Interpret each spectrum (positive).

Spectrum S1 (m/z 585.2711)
* 585.271 -> 100 C33H37N4O6+ precursor
* 299.139 -> 34 C17H19N2O3+
* 568.250 -> 30 C33H34N3O6+ loss of NH3
* 286.129 -> 16 C13H20NO6+
* 285.125 -> 14
* 300.142 -> 14
* 287.137 -> 12
* 569.240 -> 10 C32H33N4O6+ loss of CH4
* 282.115 -> 8
* 301.157 -> 6
* 189.101 -> 6 C11H13N2O+
* 495.223 -> 5
* 393.165 -> 4 C31H21+
* 456.192 -> 4
* 524.251 -> 4 C32H34N3O4+ loss of CH3NO2
* 435.193 -> 4
* 282.150 -> 4 C18H20NO2+
* 302.151 -> 4
* 314.798 -> 4
* 434.010 -> 4
* 241.131 -> 4
* 568.156 -> 4
-> Best ion formula, uncertain: C33H37N4O6+. Class: Tetrapyrroles and derivatives. Observed at 2.9 min.

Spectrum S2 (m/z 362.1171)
* 362.118 -> 100 C17H20N3O4S+ precursor
* 150.090 -> 28 C9H12NO+
* 149.071 -> 23 C8H9N2O+
* 195.022 -> 22
* 168.103 -> 18 C9H14NO2+
* 298.152 -> 17 C17H20N3O2+ loss of O2S
* 120.081 -> 11 C8H10N+
* 268.113 -> 7
* 151.099 -> 7
* 98.912 -> 5
* 169.106 -> 5
* 244.110 -> 5
* 268.904 -> 5
* 120.017 -> 5
* 239.841 -> 5
* 152.104 -> 5
* 148.063 -> 4
* 214.932 -> 4
* 220.975 -> 4
* 327.228 -> 4
* 345.819 -> 4
* 269.891 -> 4
-> [M+H]+ of C17H19N3O4S; best candidate, uncertain: Omeprazole sulfone, COc1ccc2nc(S(=O)(=O)Cc3ncc(C)c(OC)c3C)[nH]c2c1. Observed at 3.0 min.
Candidates for C17H19N3O4S [M+H]+, with the chance of each: Omeprazole sulfone, COc1ccc2nc(S(=O)(=O)Cc3ncc(C)c(OC)c3C)[nH]c2c1 (56%); COc1c(C)cnc(CS(=O)(=O)c2nc3ccccc3n2OC)c1C (6%); COc1ccc2c(c1)nc(S(=O)Cc1ncc(C)c(OC)c1C)n2O (3%); none of these (35%)

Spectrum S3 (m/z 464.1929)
* 288.158 -> 100 C17H22NO3+
* 464.188 -> 49 C23H30NO9+ precursor
* 203.069 -> 22 C12H11O3+
* 289.168 -> 11
* 290.179 -> 9
* 368.802 -> 7
* 361.117 -> 6
* 295.191 -> 6 C17H27O4+
* 378.830 -> 6
* 406.000 -> 6
* 250.867 -> 6
* 355.841 -> 6
* 438.245 -> 6
* 160.056 -> 5
* 336.755 -> 5
* 300.289 -> 5
* 422.259 -> 5
* 381.778 -> 4
* 300.982 -> 4
* 403.822 -> 4
* 292.193 -> 4
* 439.930 -> 4
-> Likely formula C23H29NO9 ([M+H]+, ion C23H30NO9+). A better scan would help confirm this. Observed at 3.1 min.
Candidates for C23H29NO9 [M+H]+, with the chance of each: COc1cc(C=CC=CC(=O)N2CCCCC2)ccc1OC1OC(C(=O)O)C(O)C(O)C1O (in silico) (18%); none of these (82%)

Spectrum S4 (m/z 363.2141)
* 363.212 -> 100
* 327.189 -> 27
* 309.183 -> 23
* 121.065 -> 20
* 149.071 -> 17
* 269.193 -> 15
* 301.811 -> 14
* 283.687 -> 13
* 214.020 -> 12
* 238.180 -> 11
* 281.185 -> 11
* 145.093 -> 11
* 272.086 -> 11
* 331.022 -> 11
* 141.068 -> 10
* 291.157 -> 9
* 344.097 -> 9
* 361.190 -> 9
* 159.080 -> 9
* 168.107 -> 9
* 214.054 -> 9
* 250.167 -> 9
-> Composition C21H31O5+; not identified further. A better scan would help confirm this. Observed at 3.1 min.

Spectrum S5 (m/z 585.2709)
* 585.269 -> 100 C33H37N4O6+ precursor
* 299.140 -> 33
* 568.243 -> 24 C33H34N3O6+ loss of NH3
* 285.122 -> 21
* 287.142 -> 8
* 286.133 -> 7 C19H16N3+
* 282.111 -> 6
* 297.128 -> 5 C22H17O+
* 569.251 -> 4
* 300.146 -> 4
* 267.109 -> 3 C11H15N4O4+
* 462.220 -> 3 C30H28N3O2+
* 257.126 -> 3
* 374.170 -> 3 C19H24N3O5+
* 327.154 -> 3 C15H23N2O6+
* 352.930 -> 3
* 487.257 -> 3
* 193.127 -> 3 C6H17N4O3+
* 200.109 -> 3 C13H14NO+
* 456.199 -> 3 C32H26NO2+
* 480.231 -> 3 C30H30N3O3+
* 258.130 -> 2 C19H16N+
-> Best ion formula, uncertain: C33H37N4O6+. Class: Tetrapyrroles and derivatives. Observed at 3.4 min.
Candidates for C33H36N4O6 [M+H]+, with the chance of each: C=CC1=C(C)C(=O)NC1=Cc1[nH]c(Cc2[nH]c(C=C3NC(=O)C(C)=C3C=C)c(C)c2CCC(=O)O)c(CCC(=O)O)c1C (8%); C=C=c1c(C)c(O)[nH]c1=Cc1[nH]c(Cc2[nH]c(C=c3[nH]c(O)c(C)c3=C=C)c(C)c2CCC(=O)O)c(CCC(=O)O)c1C (5%); C=Cc1c(Cc2[nH]c(C=C3NC(=O)C(C)=C3CCC(=O)O)c(C)c2C=C)[nH]c(C=C2NC(=O)C(C)=C2CCC(=O)O)c1C (4%); none of these (83%)

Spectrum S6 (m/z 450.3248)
* 414.300 -> 100 C26H40NO3+ loss of 2 H2O
* 339.271 -> 20 C24H35O+
* 432.309 -> 16 C26H42NO4+ loss of H2O
* 415.303 -> 15
* 433.303 -> 12
* 255.234 -> 8 C16H31O2+
* 201.162 -> 7 C15H21+
* 226.143 -> 7 C12H20NO3+
* 199.149 -> 6 C15H19+
* 416.303 -> 6
* 297.262 -> 5
* 158.078 -> 5
* 210.115 -> 5
* 147.112 -> 5
* 226.168 -> 4
* 417.330 -> 4
* 86.049 -> 4
* 271.206 -> 4
* 349.959 -> 4
* 304.190 -> 4
* 323.275 -> 3
* 364.070 -> 3
-> Likely formula C26H43NO5 ([M+H]+, ion C26H44NO5+). Class: Steroids and steroid derivatives. Observed at 3.7 min.
Candidates for C26H43NO5 [M+H]+, with the chance of each: glycodeoxycholic acid, CC(CCC(=O)NCC(=O)O)C1CCC2C3CCC4CC(O)CCC4(C)C3CC(O)C12C (26%); Glycohyodeoxycholic acid, CC(CCC(=O)NCC(=O)O)C1CCC2C3CC(O)C4CC(O)CCC4(C)C3CCC12C (5%); none of these (69%)

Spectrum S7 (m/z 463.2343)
* 287.200 -> 100 C19H27O2+
* 191.104 -> 35
* 141.018 -> 29 C6H5O4+
* 245.152 -> 25 C16H21O2+
* 159.030 -> 23 C6H7O5+
* 224.982 -> 16
* 260.909 -> 14
* 285.181 -> 13
* 183.082 -> 12 C13H11O+
* 205.120 -> 11 C13H17O2+
* 308.953 -> 11
* 399.013 -> 10
* 311.207 -> 10
* 342.840 -> 10
* 163.071 -> 10
* 460.340 -> 10
* 256.132 -> 9
* 219.139 -> 8 C14H19O2+
* 375.151 -> 8
* 221.146 -> 8
* 436.906 -> 8
* 165.090 -> 8 C10H13O2+
-> Best ion formula, uncertain: C25H35O8+. Observed at 3.8 min.

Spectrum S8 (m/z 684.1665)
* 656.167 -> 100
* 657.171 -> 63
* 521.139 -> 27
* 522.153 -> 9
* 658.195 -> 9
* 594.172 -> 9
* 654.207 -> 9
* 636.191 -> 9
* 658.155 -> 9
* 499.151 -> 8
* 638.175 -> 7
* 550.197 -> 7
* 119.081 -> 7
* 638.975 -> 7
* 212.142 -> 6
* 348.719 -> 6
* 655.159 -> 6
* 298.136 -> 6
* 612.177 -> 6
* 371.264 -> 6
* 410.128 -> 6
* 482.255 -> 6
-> Precursor loses CO to 656.167. Formula: undetermined. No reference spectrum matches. Observed at 3.9 min.

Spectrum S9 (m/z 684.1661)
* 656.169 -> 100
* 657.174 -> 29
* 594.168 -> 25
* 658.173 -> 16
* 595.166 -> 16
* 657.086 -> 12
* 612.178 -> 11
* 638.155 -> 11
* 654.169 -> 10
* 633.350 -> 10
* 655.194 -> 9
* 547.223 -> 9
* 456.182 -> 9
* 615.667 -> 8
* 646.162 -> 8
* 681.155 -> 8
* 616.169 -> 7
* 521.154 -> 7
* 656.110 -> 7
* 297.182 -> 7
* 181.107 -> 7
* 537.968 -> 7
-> Precursor loses CO to 656.169, CH2O2 to 638.155. Formula: undetermined. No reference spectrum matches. Observed at 4.0 min.

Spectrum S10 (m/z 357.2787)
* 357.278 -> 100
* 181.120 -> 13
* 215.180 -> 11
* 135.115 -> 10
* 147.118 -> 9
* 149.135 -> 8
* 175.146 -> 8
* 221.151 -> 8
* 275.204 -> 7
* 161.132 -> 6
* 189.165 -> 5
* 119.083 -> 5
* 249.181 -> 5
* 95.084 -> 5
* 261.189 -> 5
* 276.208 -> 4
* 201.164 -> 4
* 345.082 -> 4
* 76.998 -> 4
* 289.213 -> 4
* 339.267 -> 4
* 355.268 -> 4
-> Composition C24H37O2+; not identified further. Observed at 4.1 min.

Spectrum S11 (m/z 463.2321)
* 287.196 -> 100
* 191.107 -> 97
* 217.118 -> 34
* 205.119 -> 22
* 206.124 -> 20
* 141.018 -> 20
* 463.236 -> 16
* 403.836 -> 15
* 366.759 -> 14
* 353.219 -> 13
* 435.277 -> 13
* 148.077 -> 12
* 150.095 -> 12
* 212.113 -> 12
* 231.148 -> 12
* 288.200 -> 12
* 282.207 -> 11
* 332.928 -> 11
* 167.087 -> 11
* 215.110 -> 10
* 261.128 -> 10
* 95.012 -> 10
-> Best ion formula, uncertain: C25H35O8+. A better scan would help confirm this. Much of the strong signal is not assigned to this ion. Observed at 4.1 min.

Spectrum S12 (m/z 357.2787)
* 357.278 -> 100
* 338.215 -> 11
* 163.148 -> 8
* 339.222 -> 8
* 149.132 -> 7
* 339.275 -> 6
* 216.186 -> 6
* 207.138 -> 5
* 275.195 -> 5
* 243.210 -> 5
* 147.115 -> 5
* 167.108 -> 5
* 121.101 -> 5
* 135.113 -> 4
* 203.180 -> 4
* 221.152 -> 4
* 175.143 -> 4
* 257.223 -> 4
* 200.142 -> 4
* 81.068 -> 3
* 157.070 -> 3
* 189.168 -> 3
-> Best ion formula, uncertain: C24H37O2+. Observed at 4.1 min.

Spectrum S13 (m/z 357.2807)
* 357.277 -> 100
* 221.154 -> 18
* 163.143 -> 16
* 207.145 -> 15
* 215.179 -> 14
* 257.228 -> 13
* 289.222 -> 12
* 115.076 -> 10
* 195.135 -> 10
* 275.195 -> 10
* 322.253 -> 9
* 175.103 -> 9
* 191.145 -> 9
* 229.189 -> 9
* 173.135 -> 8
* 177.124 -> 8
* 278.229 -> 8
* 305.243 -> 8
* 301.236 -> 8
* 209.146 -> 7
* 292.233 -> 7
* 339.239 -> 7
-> Composition C24H37O2+; not identified further. A better scan would help confirm this. Observed at 4.1 min.

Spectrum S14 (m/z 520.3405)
* 184.073 -> 100 C5H15NO4P+
* 520.342 -> 36 C26H51NO7P+ precursor
* 185.076 -> 4
* 348.282 -> 2
-> A weak lead: LPC 18:2, C26H50NO7P, [M+H]+. A better scan would help confirm this. Observed at 4.2 min.

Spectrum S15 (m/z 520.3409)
* 184.072 -> 100 C5H15NO4P+
* 520.346 -> 19 C26H51NO7P+ precursor
* 461.200 -> 10
* 185.076 -> 8
* 502.329 -> 5 C26H49NO6P+ loss of H2O
* 436.987 -> 5
* 439.141 -> 5
* 332.233 -> 4 C17H35NO3P+
* 192.989 -> 4
* 476.212 -> 4
* 152.870 -> 4
* 315.142 -> 3
* 135.006 -> 3
* 186.080 -> 3
* 217.011 -> 3
* 401.236 -> 3
* 462.206 -> 3
* 199.020 -> 3
* 249.187 -> 3
* 124.997 -> 2
* 184.003 -> 2
* 185.101 -> 2
-> A weak lead: LPC 18:2, C26H50NO7P, [M+H]+. Observed at 4.2 min.

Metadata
Species: Homo sapiens
Instrument: maXis
Study design: Human blood plasma was collected over time after a dose of probe drugs (omeprazole, dextromethorphan, caffeine, midazolam) before and after antibiotic treatment to test how the gut microbiome affects drug metabolism. The data also serve to test ion identity networking.
Preparation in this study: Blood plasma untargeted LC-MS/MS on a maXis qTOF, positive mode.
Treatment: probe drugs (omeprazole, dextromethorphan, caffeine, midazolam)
Material: blood plasma
Time: 360 min after dosing
Method: LC-MS/MS positive mode maXis
Clinical group: after antibiotics
Dataset: INN - Drug Metabolism Blood
Keywords: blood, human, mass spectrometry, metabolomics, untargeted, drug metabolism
